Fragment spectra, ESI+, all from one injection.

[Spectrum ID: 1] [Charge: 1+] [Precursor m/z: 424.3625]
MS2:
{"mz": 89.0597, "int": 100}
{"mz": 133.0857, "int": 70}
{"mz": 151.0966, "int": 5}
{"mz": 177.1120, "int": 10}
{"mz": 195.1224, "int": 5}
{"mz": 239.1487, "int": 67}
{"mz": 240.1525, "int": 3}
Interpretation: Likely Laureth-5, CCCCCCCCCCCCOCCOCCOCCOCCOCCO or a close isomer (C22H46O6, [M+NH4]+). (p = 0.78). RT = 7.0 min.
Annotated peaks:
239.1487: C10H23O6+
195.1224: C8H19O5+
151.0966: C6H15O4+
Structure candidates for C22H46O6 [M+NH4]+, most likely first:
0.49 Laureth-5, CCCCCCCCCCCCOCCOCCOCCOCCOCCO
0.17 CCCCCCCCCCC(C)OCCOCCOCCOCCOCCO
0.09 CCCCCCCCCC(CC)OCCOCCOCCOCCOCCO
0.04 CCCCCCCC(CCCC)OCCOCCOCCOCCOCCO
0.21 something else

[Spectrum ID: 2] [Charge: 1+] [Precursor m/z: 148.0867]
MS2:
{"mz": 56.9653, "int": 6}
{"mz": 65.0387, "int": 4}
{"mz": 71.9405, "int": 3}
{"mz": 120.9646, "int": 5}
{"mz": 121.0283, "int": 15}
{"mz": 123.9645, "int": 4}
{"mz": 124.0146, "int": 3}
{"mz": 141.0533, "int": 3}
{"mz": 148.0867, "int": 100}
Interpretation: The ion is C8H10N3+. A better scan would help confirm this. RT = 7.0 min

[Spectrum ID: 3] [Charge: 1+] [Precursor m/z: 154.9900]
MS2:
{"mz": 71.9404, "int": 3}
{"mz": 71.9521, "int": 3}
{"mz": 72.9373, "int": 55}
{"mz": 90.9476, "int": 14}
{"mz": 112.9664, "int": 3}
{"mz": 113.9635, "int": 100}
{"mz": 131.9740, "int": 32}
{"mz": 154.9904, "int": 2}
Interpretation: Likely inorganic or metal-containing ion. (p = 0.80). RT = 7.0 min

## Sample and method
Source: Mus musculus
Acquired on: Q Exactive
Preparation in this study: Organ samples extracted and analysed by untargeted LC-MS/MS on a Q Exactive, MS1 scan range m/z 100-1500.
Material: brain
Sex: female
Data set: ABX 3D Mouse Plates 22-28
